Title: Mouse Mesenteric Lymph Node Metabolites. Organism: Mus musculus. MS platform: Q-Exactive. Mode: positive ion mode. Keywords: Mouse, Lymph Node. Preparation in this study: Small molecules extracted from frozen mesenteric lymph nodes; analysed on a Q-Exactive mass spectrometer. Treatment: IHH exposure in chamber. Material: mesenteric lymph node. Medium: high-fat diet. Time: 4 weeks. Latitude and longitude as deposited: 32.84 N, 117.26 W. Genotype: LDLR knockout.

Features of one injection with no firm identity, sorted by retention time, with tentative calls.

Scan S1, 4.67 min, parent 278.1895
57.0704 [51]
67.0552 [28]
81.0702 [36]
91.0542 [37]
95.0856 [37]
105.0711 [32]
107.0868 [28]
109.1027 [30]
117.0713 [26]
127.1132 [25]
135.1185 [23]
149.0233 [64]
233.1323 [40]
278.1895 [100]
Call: Composition C20H24N+; not identified further. (p = 0.94).
Fragment ions: 57.0704: C4H9+ | 67.0552: C5H7+ | 81.0702: C6H9+ | 91.0542: C7H7+ | 95.0856: C7H11+ | 105.0711: C8H9+ | 107.0868: C8H11+ | 233.1323: C18H17+ loss of C2H7N | 278.1895: precursor

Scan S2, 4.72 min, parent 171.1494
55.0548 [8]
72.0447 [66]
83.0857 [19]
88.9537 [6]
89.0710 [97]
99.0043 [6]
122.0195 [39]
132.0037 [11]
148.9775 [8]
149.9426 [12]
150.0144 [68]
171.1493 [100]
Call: Tentatively 3-Cyclohexyl-1,1-dimethylurea, CN(C)C(=O)NC1CCCCC1 (C9H18N2O, [M+H]+). (p = 0.62).
Fragment ions: 55.0548: C4H7+ | 72.0447: C3H6NO+ loss of C6H13N | 83.0857: C6H11+ loss of C3H8N2O | 89.0710: C3H9N2O+ loss of C6H10 | 171.1493: precursor
Ranked candidates for C9H18N2O [M+H]+: 3-Cyclohexyl-1,1-dimethylurea, CN(C)C(=O)NC1CCCCC1, p=0.62 | other, p=0.38

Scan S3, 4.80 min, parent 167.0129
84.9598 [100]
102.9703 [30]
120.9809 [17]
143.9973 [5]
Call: Reads as inorganic or metal-containing ion. (p = 0.80)

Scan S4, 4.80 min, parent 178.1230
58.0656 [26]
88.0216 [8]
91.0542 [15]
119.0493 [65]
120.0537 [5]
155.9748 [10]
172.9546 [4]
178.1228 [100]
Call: Tentative composition C11H16NO+. The call may need more than this one scan. (p = 0.71).
Fragment ions: 58.0656: C3H8N+ | 91.0542: C7H7+ loss of C4H9NO | 119.0493: C8H7O+ loss of C3H9N | 178.1228: precursor
Ranked candidates for C11H16NO [M]+: trimethyl(phenacyl)azanium, C[N+](C)(C)CC(=O)c1ccccc1, p=0.14 | (3-formylphenyl)methyl-trimethylazanium, C[N+](C)(C)Cc1cccc(C=O)c1, p=0.12 | (2-formylphenyl)methyl-trimethylazanium, C[N+](C)(C)Cc1ccccc1C=O, p=0.10 | other, p=0.64

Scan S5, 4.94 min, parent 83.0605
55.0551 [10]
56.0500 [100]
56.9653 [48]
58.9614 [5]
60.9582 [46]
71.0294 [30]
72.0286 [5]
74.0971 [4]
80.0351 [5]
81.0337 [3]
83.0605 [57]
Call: Tentatively Fomepizole, Cc1cn[nH]c1 (C4H6N2, [M+H]+).

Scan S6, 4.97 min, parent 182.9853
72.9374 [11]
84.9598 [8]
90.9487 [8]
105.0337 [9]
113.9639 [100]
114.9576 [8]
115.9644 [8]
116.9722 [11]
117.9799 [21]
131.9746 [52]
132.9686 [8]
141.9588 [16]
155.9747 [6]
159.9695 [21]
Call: Reads as inorganic or metal-containing ion. (p = 0.80)

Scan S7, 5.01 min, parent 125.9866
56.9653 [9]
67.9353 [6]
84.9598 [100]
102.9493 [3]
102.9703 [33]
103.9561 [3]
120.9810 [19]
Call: Likely calcium adduct ion: CaC3H4NO2+. (p = 0.65)

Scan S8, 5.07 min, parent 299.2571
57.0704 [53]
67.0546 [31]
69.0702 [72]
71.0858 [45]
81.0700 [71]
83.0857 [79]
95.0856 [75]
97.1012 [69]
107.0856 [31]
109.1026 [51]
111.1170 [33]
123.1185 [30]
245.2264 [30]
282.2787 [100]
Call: Precursor loses 3 H2O to 245.2264. Small ions: 111.1170 C8H15+, 97.1012 C7H13+, 95.0856 C7H11+, 83.0857 C6H11+, 81.0700 C6H9+, 71.0858 C5H11+, 69.0702 C5H9+, 67.0546 C5H7+, 57.0704 C4H9+. Formula: undetermined. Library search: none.

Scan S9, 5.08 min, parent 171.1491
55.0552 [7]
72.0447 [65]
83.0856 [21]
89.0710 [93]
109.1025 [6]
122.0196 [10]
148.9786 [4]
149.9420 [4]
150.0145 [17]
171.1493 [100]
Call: Tentatively 3-Cyclohexyl-1,1-dimethylurea, CN(C)C(=O)NC1CCCCC1 (C9H18N2O, [M+H]+). Likely class: Organic carbonic acids and derivatives. (p = 0.63).
Fragment ions: 55.0552: C4H7+ | 72.0447: C3H6NO+ loss of C6H13N | 83.0856: C6H11+ loss of C3H8N2O | 89.0710: C3H9N2O+ loss of C6H10 | 109.1025: C8H13+ loss of CH6N2O | 171.1493: precursor
Ranked candidates for C9H18N2O [M+H]+: 3-Cyclohexyl-1,1-dimethylurea, CN(C)C(=O)NC1CCCCC1, p=0.63 | other, p=0.37

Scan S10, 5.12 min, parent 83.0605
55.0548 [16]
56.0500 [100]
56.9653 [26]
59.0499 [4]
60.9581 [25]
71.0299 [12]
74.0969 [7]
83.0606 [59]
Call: Tentatively Fomepizole, Cc1cn[nH]c1 (C4H6N2, [M+H]+). (p = 0.51).
Fragment ions: 56.0500: C3H6N+ loss of HCN | 83.0606: precursor
Ranked candidates for C4H6N2 [M+H]+: Fomepizole, Cc1cn[nH]c1, p=0.51 | 4-methylimidazole, Cc1cnc[nH]1, p=0.07 | other, p=0.42

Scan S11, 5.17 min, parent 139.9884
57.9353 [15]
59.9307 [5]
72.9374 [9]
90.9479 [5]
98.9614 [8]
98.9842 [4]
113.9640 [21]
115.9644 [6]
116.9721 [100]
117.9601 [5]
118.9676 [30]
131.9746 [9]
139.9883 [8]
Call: Reads as inorganic or metal-containing ion. (p = 0.80)

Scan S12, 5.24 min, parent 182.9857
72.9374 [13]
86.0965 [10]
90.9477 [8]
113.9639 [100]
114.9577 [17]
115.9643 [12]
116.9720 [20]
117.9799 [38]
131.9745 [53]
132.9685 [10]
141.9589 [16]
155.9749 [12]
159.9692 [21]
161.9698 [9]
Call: Reads as inorganic or metal-containing ion. (p = 0.80)

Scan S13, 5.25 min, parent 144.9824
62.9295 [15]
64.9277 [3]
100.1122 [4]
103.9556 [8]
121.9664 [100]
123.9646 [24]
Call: Reads as inorganic or metal-containing ion. (p = 0.80)

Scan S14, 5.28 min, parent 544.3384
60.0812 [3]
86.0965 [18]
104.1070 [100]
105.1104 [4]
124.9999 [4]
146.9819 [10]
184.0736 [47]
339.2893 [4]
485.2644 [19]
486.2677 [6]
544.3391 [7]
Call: Ion C26H52NNaO7P+, likely [M+Na]+ of C26H52NO7P; structure open. (p = 0.79).
Fragment ions: 86.0965: C5H12N+ | 104.1070: C5H14NO+ | 146.9819: C2H5NaO4P+ | 485.2644: C23H43NaO7P+ loss of C3H9N | 544.3391: precursor

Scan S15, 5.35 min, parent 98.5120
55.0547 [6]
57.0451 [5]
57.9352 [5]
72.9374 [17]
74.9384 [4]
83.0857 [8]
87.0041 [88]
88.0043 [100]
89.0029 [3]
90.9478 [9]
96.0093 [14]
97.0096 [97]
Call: Formula: undetermined. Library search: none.
